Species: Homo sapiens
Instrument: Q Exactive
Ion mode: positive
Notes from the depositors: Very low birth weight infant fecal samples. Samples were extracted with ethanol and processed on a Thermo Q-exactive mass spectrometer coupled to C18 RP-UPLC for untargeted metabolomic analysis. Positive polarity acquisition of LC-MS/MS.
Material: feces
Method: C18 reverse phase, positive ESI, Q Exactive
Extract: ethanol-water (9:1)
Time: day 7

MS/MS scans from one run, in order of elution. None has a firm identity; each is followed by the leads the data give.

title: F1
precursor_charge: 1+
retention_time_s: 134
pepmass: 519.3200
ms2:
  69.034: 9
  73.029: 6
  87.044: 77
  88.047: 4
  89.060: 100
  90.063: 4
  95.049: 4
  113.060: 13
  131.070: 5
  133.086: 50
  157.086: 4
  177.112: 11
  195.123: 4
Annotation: Small ions: 89.060 C4H9O2+, 87.044 C4H7O2+, 73.029 C3H5O2+. Often a marker: 89.060 (polyethylene glycol unit); isomers are possible. Formula: undetermined. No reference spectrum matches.

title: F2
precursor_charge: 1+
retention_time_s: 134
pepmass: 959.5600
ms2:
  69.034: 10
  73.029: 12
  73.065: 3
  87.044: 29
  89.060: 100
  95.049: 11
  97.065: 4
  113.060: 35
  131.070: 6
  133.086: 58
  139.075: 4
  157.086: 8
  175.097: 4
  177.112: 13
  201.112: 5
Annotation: Small ions: 89.060 C4H9O2+, 87.044 C4H7O2+, 73.029 C3H5O2+, 69.034 C4H5O+. Often a marker: 89.060 (polyethylene glycol unit); isomers are possible. Formula: undetermined. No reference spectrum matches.

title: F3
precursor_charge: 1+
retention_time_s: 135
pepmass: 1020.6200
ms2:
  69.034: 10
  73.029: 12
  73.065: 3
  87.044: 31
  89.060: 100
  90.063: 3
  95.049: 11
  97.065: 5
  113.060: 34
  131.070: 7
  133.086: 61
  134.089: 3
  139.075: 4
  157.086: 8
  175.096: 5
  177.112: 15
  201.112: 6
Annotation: Small ions: 89.060 C4H9O2+, 87.044 C4H7O2+, 73.029 C3H5O2+. Often a marker: 89.060 (polyethylene glycol unit); isomers are possible. Formula: undetermined. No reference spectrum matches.

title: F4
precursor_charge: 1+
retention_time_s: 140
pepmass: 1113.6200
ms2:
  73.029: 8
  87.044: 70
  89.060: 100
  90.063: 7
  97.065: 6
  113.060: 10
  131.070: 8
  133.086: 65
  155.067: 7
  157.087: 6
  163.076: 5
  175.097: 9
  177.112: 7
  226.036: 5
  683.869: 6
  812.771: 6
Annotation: Small ions: 157.087 C8H13O3+, 89.060 C4H9O2+, 87.044 C4H7O2+, 73.029 C3H5O2+. Often a marker: 89.060 (polyethylene glycol unit); isomers are possible. Formula: undetermined. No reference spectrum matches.

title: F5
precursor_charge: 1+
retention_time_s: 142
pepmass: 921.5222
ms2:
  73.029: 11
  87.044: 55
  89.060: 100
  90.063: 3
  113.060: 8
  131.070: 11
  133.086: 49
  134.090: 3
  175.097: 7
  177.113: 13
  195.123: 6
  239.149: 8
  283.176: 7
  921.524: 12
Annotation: Likely OCCOCCOCCOCCOCCOCCOCCOCCOCCOCCOCCOCCOCCOCCOCCOCCOCCOCCOCCOCCO (C40H82O21, [M+Na]+). Likely class: Organooxygen compounds. Another ion of the same compound would help confirm this. Estimated probability 0.72.
Peak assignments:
  921.524 C40H82NaO21+ precursor
  283.176 C12H27O7+
  239.149 C10H23O6+
  195.123 C8H19O5+
  177.113 C8H17O4+
  175.097 C8H15O4+
  131.070 C6H11O3+
  113.060 C6H9O2+
  89.060 C4H9O2+
  87.044 C4H7O2+
  73.029 C3H5O2+

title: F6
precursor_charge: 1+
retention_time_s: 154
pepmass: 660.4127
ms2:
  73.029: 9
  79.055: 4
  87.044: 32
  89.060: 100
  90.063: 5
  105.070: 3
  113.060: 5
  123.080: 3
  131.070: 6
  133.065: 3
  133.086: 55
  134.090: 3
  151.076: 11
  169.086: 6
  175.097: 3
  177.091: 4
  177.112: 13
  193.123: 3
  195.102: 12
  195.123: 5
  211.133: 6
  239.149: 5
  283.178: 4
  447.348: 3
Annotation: Ion formula probably C30H62NO14+. The call may need more than this one scan. Estimated probability 0.82.
Peak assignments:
  239.149 C10H23O6+
  211.133 C12H19O3+
  195.123 C8H19O5+
  195.102 C11H15O3+
  177.112 C8H17O4+
  169.086 C9H13O3+
  151.076 C9H11O2+
  131.070 C6H11O3+
  113.060 C6H9O2+
  89.060 C4H9O2+
  87.044 C4H7O2+
  73.029 C3H5O2+

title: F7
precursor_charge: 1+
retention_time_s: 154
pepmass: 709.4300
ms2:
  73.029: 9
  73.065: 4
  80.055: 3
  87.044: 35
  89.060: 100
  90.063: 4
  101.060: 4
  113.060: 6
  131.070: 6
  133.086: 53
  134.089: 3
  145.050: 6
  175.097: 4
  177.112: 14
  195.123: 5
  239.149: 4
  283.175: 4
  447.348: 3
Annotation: Small ions: 89.060 C4H9O2+, 87.044 C4H7O2+, 73.029 C3H5O2+. Often a marker: 89.060 (polyethylene glycol unit); isomers are possible. Tentative formulas, best first: C42H61O9+, score 0.16. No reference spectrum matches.

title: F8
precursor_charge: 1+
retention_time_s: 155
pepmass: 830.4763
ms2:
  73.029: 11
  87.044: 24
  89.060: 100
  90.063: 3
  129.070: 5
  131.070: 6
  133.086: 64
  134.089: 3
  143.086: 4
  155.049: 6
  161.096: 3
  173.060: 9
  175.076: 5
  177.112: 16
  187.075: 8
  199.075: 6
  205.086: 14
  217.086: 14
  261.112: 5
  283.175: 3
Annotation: Small ions: 129.070 C10H9+, 89.060 C4H9O2+, 87.044 C4H7O2+, 73.029 C3H5O2+. Often a marker: 89.060 (polyethylene glycol unit); isomers are possible. Formula: undetermined. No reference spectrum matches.

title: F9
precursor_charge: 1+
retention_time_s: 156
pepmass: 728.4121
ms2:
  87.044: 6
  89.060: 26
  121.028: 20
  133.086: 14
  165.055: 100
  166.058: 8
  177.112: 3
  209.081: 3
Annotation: Likely formula C33H58O16 ([M+NH4]+, ion C33H62NO16+). Likely class: Benzene and substituted derivatives. Estimated probability 0.89.
Peak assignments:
  165.055 C9H9O3+
  121.028 C7H5O2+
  89.060 C4H9O2+
  87.044 C4H7O2+

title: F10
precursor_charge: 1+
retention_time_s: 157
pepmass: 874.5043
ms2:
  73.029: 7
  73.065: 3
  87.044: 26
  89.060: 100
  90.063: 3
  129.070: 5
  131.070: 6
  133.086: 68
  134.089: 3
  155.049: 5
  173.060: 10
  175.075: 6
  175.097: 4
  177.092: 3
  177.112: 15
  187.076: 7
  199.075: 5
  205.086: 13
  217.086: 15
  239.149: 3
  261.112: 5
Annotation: Small ions: 129.070 C10H9+, 89.060 C4H9O2+, 87.044 C4H7O2+, 73.029 C3H5O2+. Often a marker: 89.060 (polyethylene glycol unit); isomers are possible. Formula: undetermined. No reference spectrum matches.

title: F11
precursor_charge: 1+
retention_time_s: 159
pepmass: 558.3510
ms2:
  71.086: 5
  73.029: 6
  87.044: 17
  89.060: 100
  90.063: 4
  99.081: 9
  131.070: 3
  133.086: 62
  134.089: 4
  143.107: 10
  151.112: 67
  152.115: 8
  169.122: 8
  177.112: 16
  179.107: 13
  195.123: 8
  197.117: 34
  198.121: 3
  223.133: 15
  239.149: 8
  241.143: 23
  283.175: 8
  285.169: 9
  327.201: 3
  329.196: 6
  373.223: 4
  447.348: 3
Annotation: Likely formula C25H48O12 ([M+NH4]+, ion C25H52NO12+). A better scan would help confirm this. Estimated probability 0.72.
Peak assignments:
  285.169 C15H25O5+
  283.175 C12H27O7+
  241.143 C13H21O4+
  239.149 C10H23O6+
  223.133 C13H19O3+
  197.117 C11H17O3+
  195.123 C8H19O5+
  179.107 C11H15O2+
  177.112 C8H17O4+
  169.122 C10H17O2+
  151.112 C10H15O+
  143.107 C8H15O2+
  99.081 C6H11O+
  89.060 C4H9O2+
  87.044 C4H7O2+
  73.029 C3H5O2+
  71.086 C5H11+

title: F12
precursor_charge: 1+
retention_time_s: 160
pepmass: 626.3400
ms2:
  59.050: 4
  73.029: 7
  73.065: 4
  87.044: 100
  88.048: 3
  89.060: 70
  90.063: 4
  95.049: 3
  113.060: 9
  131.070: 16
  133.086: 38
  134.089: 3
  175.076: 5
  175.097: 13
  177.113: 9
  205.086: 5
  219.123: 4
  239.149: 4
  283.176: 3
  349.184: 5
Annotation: Small ions: 89.060 C4H9O2+, 87.044 C4H7O2+, 73.029 C3H5O2+. Often a marker: 89.060 (polyethylene glycol unit); isomers are possible. Tentative formulas, best first: C28H52NO14+, score 0.24. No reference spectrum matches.

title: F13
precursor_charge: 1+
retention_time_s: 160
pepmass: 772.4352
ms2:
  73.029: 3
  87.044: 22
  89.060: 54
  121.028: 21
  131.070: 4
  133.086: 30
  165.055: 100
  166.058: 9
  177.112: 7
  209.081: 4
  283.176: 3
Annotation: Small ions: 89.060 C4H9O2+, 87.044 C4H7O2+. Often a marker: 89.060 (polyethylene glycol unit); isomers are possible. Formula: undetermined. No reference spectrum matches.

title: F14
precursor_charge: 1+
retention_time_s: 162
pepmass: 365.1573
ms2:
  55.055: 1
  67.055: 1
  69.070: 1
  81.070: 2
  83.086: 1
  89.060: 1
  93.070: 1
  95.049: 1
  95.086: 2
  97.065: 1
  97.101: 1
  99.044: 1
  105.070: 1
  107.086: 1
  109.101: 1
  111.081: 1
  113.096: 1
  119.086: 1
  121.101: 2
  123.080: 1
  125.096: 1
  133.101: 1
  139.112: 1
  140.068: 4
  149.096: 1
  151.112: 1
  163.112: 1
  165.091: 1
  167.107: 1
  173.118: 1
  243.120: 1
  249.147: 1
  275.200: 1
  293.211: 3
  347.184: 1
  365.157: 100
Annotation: Ion formula probably C19H25O7+. The call may need more than this one scan. Estimated probability 0.59.
Peak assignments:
  365.157 C19H25O7+ precursor
  173.118 C9H17O3+ (loss of C10H8O4)
  167.107 C10H15O2+ (loss of C9H10O5)
  165.091 C10H13O2+
  163.112 C11H15O+
  151.112 C10H15O+
  149.096 C10H13O+
  139.112 C9H15O+
  125.096 C8H13O+
  123.080 C8H11O+
  121.101 C9H13+
  119.086 C9H11+
  113.096 C7H13O+
  111.081 C7H11O+
  109.101 C8H13+
  107.086 C8H11+
  105.070 C8H9+
  99.044 C5H7O2+
  97.101 C7H13+
  97.065 C6H9O+
  95.086 C7H11+
  95.049 C6H7O+
  93.070 C7H9+
  89.060 C4H9O2+
  83.086 C6H11+
  81.070 C6H9+
  69.070 C5H9+
  67.055 C5H7+
  55.055 C4H7+

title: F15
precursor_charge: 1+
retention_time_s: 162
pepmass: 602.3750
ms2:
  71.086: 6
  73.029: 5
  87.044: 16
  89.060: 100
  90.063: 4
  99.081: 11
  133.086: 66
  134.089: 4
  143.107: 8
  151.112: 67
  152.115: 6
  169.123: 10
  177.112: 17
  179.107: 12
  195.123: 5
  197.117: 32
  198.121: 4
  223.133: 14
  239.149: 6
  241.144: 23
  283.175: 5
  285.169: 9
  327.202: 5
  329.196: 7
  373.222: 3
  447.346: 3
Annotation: Ion formula probably C27H56NO13+. Estimated probability 0.84.
Peak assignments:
  329.196 C17H29O6+
  327.202 C14H31O8+
  285.169 C15H25O5+
  283.175 C12H27O7+
  241.144 C13H21O4+
  239.149 C10H23O6+
  223.133 C13H19O3+
  197.117 C11H17O3+
  195.123 C8H19O5+
  179.107 C11H15O2+
  177.112 C8H17O4+
  169.123 C10H17O2+
  151.112 C10H15O+
  143.107 C8H15O2+
  99.081 C6H11O+
  89.060 C4H9O2+
  87.044 C4H7O2+
  73.029 C3H5O2+
  71.086 C5H11+

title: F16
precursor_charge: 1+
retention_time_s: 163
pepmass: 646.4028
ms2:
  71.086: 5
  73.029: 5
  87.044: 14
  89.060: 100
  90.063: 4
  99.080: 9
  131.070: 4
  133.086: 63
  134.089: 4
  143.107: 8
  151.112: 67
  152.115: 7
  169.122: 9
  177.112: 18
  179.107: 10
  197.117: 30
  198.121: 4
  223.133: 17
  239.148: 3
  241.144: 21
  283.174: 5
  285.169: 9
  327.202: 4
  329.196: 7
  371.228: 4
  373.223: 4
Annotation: Likely formula C29H56O14 ([M+NH4]+, ion C29H60NO14+). A better scan would help confirm this. Estimated probability 0.88.
Structure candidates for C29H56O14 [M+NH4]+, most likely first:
  O=C(O)CCCCCCCC(=O)OCCOCCOCCOCCOCCOCCOCCOCCOCCOCCO (in silico): 0.13
  not listed: 0.87
Peak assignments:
  329.196 C17H29O6+
  285.169 C15H25O5+
  283.174 C12H27O7+
  241.144 C13H21O4+
  223.133 C13H19O3+
  197.117 C11H17O3+
  179.107 C11H15O2+
  177.112 C8H17O4+
  169.122 C10H17O2+
  151.112 C10H15O+
  143.107 C8H15O2+
  99.080 C6H11O+
  89.060 C4H9O2+
  87.044 C4H7O2+
  73.029 C3H5O2+
  71.086 C5H11+
